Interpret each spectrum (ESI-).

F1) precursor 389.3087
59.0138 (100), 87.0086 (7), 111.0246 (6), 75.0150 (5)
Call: Ion formula probably C21H42NO5-. The selected precursor is its M+1 isotope peak. The spectrum may be mixed. tR 223 s. Energy setting: 30.

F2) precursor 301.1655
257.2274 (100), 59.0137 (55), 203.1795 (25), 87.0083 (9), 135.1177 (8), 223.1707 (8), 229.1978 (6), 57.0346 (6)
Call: Composition C15H25O6-; not identified further. A better scan would help confirm this. The spectrum may be mixed. tR 223 s. Energy setting: 30.

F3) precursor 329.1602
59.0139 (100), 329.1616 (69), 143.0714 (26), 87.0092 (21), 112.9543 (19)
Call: Composition C16H25O7-; not identified further. A better scan would help confirm this. The spectrum may be mixed. tR 223 s. Energy setting: 30.
Peak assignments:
  329.1616 = C16H25O7- precursor
  143.0714 = C7H11O3- (C9H14O4 lost)
  87.0092 = C3H3O3-
  59.0139 = C2H3O2-

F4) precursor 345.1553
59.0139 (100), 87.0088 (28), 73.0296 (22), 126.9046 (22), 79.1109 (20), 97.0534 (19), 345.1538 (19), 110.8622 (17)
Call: Ion formula probably C16H25O8-. The spectrum may be mixed. tR 223 s. Energy setting: 30.
Peak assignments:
  345.1538 = C16H25O8- precursor
  87.0088 = C3H3O3-
  73.0296 = C3H5O2-
  59.0139 = C2H3O2-

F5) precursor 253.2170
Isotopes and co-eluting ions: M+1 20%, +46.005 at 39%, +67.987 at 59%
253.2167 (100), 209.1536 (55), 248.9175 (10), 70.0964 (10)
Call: Composition C16H29O2-; not identified further. A better scan would help confirm this. tR 223 s. Energy setting: 30.

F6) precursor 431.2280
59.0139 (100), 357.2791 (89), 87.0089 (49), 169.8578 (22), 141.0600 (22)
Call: Composition C21H35O9-; not identified further. A better scan would help confirm this. The spectrum may be mixed. tR 223 s. Energy setting: 30.
Peak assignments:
  87.0089 = C3H3O3-
  59.0139 = C2H3O2-

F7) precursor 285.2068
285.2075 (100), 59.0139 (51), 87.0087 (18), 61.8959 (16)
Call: C16H29O4-; most likely C16H30O4 as [M-H]-. No structure assigned. The spectrum may be mixed. tR 223 s. Energy setting: 30.
Peak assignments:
  285.2075 = C16H29O4- precursor
  87.0087 = C3H3O3- (C13H26O lost)
  59.0139 = C2H3O2-

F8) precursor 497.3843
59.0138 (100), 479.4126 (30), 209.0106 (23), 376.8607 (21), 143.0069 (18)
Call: Ion formula probably C29H53O6-. Another ion of the same compound would help confirm this. The spectrum may be mixed. tR 223 s. Energy setting: 30.
Peak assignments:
  59.0138 = C2H3O2-

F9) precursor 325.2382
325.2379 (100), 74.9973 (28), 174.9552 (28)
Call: Ion formula probably C19H33O4-. A better scan would help confirm this. The spectrum may be mixed. tR 223 s. Energy setting: 30.

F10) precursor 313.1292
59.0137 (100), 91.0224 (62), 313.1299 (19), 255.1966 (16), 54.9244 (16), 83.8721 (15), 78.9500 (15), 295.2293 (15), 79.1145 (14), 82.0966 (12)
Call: Ion formula probably C15H21O7-. A better scan would help confirm this. The spectrum may be mixed. tR 223 s. Energy setting: 30.

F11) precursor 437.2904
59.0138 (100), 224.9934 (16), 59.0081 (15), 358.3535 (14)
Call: Ion formula probably C25H41O6-. The spectrum may be mixed. tR 224 s. Energy setting: 30.
Peak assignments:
  59.0138 = C2H3O2-

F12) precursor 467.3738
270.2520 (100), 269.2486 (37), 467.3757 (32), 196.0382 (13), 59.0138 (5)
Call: Ion formula probably C28H51O5-. A better scan would help confirm this. The spectrum may be mixed. tR 224 s. Energy setting: 30.

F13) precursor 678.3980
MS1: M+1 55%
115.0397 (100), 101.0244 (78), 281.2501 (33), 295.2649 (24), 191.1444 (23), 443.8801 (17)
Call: Ion formula probably C33H61NO11P-. Likely class: Glycerophospholipids. A better scan would help confirm this. tR 224 s. Energy setting: 30.
Peak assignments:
  295.2649 = C19H35O2-
  191.1444 = C13H19O-
  115.0397 = C5H7O3-
  101.0244 = C4H5O3-

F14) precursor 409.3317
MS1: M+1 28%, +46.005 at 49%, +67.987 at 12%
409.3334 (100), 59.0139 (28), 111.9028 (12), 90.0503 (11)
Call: Ion formula probably C25H45O4-. A better scan would help confirm this. tR 224 s. Energy setting: 30.
Peak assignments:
  409.3334 = C25H45O4- precursor
  59.0139 = C2H3O2-

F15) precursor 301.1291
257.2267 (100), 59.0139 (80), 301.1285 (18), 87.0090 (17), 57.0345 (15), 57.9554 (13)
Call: Ion formula probably C14H21O7-. A better scan would help confirm this. The spectrum may be mixed. tR 225 s. Energy setting: 30.

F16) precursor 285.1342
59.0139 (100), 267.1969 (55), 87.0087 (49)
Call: Ion formula probably C14H21O6-. The spectrum may be mixed. tR 225 s. Energy setting: 30.
Peak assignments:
  87.0087 = C3H3O3- (C11H18O3 lost)
  59.0139 = C2H3O2-

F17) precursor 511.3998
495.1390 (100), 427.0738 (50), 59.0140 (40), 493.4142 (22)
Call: Ion formula probably C30H55O6-. A better scan would help confirm this. The spectrum may be mixed. tR 225 s. Energy setting: 30.

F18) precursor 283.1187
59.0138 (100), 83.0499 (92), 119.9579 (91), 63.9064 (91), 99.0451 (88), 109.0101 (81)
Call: Ion formula probably C14H19O6-. A better scan would help confirm this. The spectrum may be mixed. tR 225 s. Energy setting: 30.
Peak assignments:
  99.0451 = C5H7O2- (C9H12O4 lost)
  83.0499 = C5H7O-
  59.0138 = C2H3O2-

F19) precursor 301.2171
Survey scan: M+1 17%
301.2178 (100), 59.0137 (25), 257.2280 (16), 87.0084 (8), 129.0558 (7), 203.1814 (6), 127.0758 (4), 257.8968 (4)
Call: Tentatively the lipid FA 20:5 (C20H30O2, [M-H]-). tR 225 s. Energy setting: 30.
Peak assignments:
  301.2178 = C20H29O2- precursor
  257.2280 = C19H29- (CO2 lost)
  203.1814 = C15H23- (C5H6O2 lost)
  127.0758 = C7H11O2- (C13H18 lost)
  59.0137 = C2H3O2-

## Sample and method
MS platform: Thermo Orbitrap ID-X Tribrid
Preparation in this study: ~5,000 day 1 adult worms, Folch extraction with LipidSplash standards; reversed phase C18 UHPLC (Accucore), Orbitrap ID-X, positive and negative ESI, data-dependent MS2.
Method: negative mode lipidomics, C18
Run type: pooled QC
Sample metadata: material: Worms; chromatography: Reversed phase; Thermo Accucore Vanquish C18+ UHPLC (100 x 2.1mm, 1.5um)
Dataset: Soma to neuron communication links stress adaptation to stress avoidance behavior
